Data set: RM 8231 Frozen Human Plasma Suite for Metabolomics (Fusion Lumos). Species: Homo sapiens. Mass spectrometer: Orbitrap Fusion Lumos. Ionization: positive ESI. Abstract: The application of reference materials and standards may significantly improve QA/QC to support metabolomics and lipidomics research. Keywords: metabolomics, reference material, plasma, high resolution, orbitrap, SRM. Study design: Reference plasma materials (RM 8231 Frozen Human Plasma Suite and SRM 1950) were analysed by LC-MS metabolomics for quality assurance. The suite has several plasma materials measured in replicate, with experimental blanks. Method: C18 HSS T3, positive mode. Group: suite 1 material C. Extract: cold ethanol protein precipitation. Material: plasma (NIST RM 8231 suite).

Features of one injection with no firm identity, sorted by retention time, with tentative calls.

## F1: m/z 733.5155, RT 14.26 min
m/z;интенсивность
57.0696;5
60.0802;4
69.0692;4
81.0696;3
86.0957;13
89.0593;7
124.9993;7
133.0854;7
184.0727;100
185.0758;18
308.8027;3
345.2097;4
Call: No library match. No confident formula. Low-mass fragments fit 133.0854 C6H13O3+, 89.0593 C4H9O2+, 86.0957 C5H12N+.

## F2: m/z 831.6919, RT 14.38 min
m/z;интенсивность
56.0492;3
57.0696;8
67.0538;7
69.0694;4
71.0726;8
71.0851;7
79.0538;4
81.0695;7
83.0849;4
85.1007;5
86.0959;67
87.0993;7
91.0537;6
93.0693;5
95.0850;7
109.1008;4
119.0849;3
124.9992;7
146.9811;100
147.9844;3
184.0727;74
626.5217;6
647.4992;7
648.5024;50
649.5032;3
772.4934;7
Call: Ion formula probably C47H96N2O7P+. This ion alone may not settle the call.
Peak formulas, by exact mass: 57.0696 C4H9+; 67.0538 C5H7+; 71.0851 C5H11+; 81.0695 C6H9+; 85.1007 C6H13+; 86.0959 C5H12N+; 91.0537 C7H7+; 93.0693 C7H9+; 95.0850 C7H11+; 124.9992 C2H6O4P+; 184.0727 C5H15NO4P+; 626.5217 C37H73NO4P+

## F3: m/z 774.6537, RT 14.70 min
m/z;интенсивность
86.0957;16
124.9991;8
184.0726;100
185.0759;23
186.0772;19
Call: Likely the lipid SM 39:1;O2 (C44H89N2O6P, [M+H]+). What was isolated is the M+1 isotope of that ion.

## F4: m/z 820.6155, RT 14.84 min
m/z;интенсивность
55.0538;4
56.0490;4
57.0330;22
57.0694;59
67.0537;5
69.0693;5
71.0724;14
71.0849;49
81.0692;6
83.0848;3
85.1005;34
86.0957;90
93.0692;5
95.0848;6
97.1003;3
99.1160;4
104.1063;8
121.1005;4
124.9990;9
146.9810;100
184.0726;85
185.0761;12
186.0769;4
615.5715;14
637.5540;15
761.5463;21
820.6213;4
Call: Ion formula probably C48H87NO7P+.
Peak formulas, by exact mass: 55.0538 C4H7+; 56.0490 C3H6N+; 57.0330 C3H5O+; 57.0694 C4H9+; 67.0537 C5H7+; 69.0693 C5H9+; 71.0849 C5H11+; 81.0692 C6H9+; 85.1005 C6H13+; 86.0957 C5H12N+; 93.0692 C7H9+; 95.0848 C7H11+; 99.1160 C7H15+; 104.1063 C5H14NO+; 124.9990 C2H6O4P+; 184.0726 C5H15NO4P+; 615.5715 C44H73N+•; 637.5540 C46H71N+•; 820.6213 C48H87NO7P+ (precursor)

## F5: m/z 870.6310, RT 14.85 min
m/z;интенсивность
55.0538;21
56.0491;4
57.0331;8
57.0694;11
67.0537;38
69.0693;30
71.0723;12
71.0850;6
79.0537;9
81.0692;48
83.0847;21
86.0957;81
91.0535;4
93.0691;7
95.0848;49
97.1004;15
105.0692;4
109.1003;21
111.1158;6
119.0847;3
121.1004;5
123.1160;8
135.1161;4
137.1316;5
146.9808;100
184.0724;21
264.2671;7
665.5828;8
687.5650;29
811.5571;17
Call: Likely the lipid PC O-42:6 (C50H90NO7P, [M+Na]+). This ion alone may not settle the call.
Peak formulas, by exact mass: 55.0538 C4H7+; 57.0331 C3H5O+; 57.0694 C4H9+; 67.0537 C5H7+; 69.0693 C5H9+; 71.0850 C5H11+; 79.0537 C6H7+; 81.0692 C6H9+; 83.0847 C6H11+; 86.0957 C5H12N+; 91.0535 C7H7+; 93.0691 C7H9+; 95.0848 C7H11+; 97.1004 C7H13+; 105.0692 C8H9+; 109.1003 C8H13+; 111.1158 C8H15+; 121.1004 C9H13+; 123.1160 C9H15+; 135.1161 C10H15+; 137.1316 C10H17+; 146.9808 C2H5NaO4P+; 264.2671 C18H34N+; 665.5828 C45H77O3+; 811.5571 C47H81NaO7P+ loss of C3H9N

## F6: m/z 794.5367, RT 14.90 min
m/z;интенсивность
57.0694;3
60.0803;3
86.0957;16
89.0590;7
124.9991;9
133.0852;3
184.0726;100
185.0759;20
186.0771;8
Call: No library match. No confident formula. Low-mass fragments fit 89.0590 C4H9O2+, 86.0957 C5H12N+.

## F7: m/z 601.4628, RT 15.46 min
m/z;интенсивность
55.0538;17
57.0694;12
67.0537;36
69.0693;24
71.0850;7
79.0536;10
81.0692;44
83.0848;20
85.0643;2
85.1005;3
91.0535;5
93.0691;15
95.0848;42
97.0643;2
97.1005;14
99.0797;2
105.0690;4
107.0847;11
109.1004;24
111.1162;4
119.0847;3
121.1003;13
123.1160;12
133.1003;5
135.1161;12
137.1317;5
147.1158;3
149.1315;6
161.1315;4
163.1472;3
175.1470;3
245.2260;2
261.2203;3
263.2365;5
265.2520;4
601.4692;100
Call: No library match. Tentative formulas, best first: C38H65O3S+ (100% of fragment height). The first would be C38H64O3S as [M+H]+. Under C38H65O3S+: peaks explained: 261.2203 C18H29O+, 175.1470 C13H19+, 163.1472 C12H19+, 161.1315 C12H17+, 149.1315 C11H17+, 147.1158 C11H15+, 137.1317 C10H17+, 135.1161 C10H15+, 133.1003 C10H13+, 123.1160 C9H15+, 121.1003 C9H13+, 119.0847 C9H11+, 111.1162 C8H15+, 109.1004 C8H13+, 107.0847 C8H11+, 105.0690 C8H9+, 99.0797 C6H11O+, 97.1005 C7H13+, 97.0643 C6H9O+, 95.0848 C7H11+, 93.0691 C7H9+, 91.0535 C7H7+, 85.1005 C6H13+, 85.0643 C5H9O+, 83.0848 C6H11+, 81.0692 C6H9+, 79.0536 C6H7+, 71.0850 C5H11+, 69.0693 C5H9+, 67.0537 C5H7+, 57.0694 C4H9+, 55.0538 C4H7+.

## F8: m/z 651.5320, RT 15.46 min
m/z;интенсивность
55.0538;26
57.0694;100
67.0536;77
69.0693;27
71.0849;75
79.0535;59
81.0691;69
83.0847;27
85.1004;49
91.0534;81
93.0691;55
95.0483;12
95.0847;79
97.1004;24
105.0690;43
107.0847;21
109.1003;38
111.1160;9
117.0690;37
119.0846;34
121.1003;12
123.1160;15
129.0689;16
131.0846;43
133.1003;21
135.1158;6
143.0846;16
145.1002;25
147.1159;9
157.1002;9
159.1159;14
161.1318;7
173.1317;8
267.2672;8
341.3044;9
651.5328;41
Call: Ion formula probably C43H71O4+.
Peak formulas, by exact mass: 55.0538 C4H7+; 57.0694 C4H9+; 67.0536 C5H7+; 69.0693 C5H9+; 71.0849 C5H11+; 79.0535 C6H7+; 81.0691 C6H9+; 83.0847 C6H11+; 85.1004 C6H13+; 91.0534 C7H7+; 93.0691 C7H9+; 95.0483 C6H7O+; 95.0847 C7H11+; 97.1004 C7H13+; 105.0690 C8H9+; 107.0847 C8H11+; 109.1003 C8H13+; 111.1160 C8H15+; 117.0690 C9H9+; 119.0846 C9H11+; 121.1003 C9H13+; 123.1160 C9H15+; 129.0689 C10H9+; 131.0846 C10H11+; 133.1003 C10H13+; 135.1158 C10H15+; 143.0846 C11H11+; 145.1002 C11H13+; 147.1159 C11H15+; 157.1002 C12H13+; 159.1159 C12H15+; 161.1318 C12H17+; 173.1317 C13H17+; 267.2672 C18H35O+; 651.5328 C43H71O4+ (precursor)

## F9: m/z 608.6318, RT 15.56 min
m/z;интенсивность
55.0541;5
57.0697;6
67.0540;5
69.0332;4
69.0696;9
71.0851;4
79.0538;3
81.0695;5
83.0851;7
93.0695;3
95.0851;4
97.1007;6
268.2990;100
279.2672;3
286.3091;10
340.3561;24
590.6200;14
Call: Ion C40H82NO2+, likely [M+H]+ of C40H81NO2; structure open.
Possible structures for C40H81NO2 [M+H]+ (probability): N-[(2S,3R)-3-hydroxyoctadecan-2-yl]docosanamide, CCCCCCCCCCCCCCCCCCCCCC(=O)NC(C)C(O)CCCCCCCCCCCCCCC: 0.30; none of these: 0.70
Peak formulas, by exact mass: 55.0541 C4H7+; 57.0697 C4H9+; 67.0540 C5H7+; 69.0696 C5H9+; 81.0695 C6H9+; 83.0851 C6H11+; 95.0851 C7H11+; 97.1007 C7H13+; 268.2990 C18H38N+; 286.3091 C18H40NO+; 340.3561 C22H46NO+; 590.6200 C40H80NO+ loss of H2O

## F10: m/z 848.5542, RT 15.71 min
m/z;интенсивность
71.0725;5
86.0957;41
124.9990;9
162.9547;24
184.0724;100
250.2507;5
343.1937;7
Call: Likely the lipid PC 38:4 (C46H84NO8P, [M+K]+). This ion alone may not settle the call.
Peak formulas, by exact mass: 86.0957 C5H12N+; 162.9547 C2H5KO4P+; 250.2507 C17H32N+

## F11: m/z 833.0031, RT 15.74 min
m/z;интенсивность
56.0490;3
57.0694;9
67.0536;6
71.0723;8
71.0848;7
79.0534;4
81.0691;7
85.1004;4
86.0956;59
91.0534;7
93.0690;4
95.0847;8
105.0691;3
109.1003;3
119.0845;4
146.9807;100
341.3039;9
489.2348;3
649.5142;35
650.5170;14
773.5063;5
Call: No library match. No confident formula. Low-mass fragments fit 95.0847 C7H11+, 91.0534 C7H7+, 86.0956 C5H12N+, 81.0691 C6H9+, 71.0848 C5H11+, 67.0536 C5H7+, 57.0694 C4H9+.

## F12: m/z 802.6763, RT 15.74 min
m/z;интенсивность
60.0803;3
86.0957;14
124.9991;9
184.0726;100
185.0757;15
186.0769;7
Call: Ion formula probably C45H93N3O6P+. This ion alone may not settle the call.
Peak formulas, by exact mass: 86.0957 C5H12N+; 124.9991 C2H6O4P+; 184.0726 C5H15NO4P+

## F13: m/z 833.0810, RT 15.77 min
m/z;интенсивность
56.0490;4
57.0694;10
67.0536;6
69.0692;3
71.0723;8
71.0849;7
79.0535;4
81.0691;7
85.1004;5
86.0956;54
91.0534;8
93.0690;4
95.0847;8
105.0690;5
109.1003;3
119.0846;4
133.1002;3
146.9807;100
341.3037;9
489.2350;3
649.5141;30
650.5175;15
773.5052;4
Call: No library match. No confident formula. Low-mass fragments fit 95.0847 C7H11+, 91.0534 C7H7+, 86.0956 C5H12N+, 81.0691 C6H9+, 71.0849 C5H11+, 67.0536 C5H7+, 57.0694 C4H9+.

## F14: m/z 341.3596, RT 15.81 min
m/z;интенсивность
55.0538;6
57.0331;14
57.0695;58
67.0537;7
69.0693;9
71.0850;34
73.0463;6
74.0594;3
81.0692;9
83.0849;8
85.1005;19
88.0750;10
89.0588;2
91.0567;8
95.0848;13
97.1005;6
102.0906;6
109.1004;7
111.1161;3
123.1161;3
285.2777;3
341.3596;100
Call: Ion formula probably C22H46NO+. What was isolated is the M+1 isotope of that ion.

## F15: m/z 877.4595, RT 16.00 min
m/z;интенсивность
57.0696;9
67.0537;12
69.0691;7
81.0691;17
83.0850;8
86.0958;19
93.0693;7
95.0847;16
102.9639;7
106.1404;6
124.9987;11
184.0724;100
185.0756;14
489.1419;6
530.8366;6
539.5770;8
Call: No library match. No confident formula. Low-mass fragments fit 95.0847 C7H11+, 93.0693 C7H9+, 86.0958 C5H12N+, 83.0850 C6H11+, 81.0691 C6H9+, 69.0691 C5H9+, 67.0537 C5H7+, 57.0696 C4H9+.
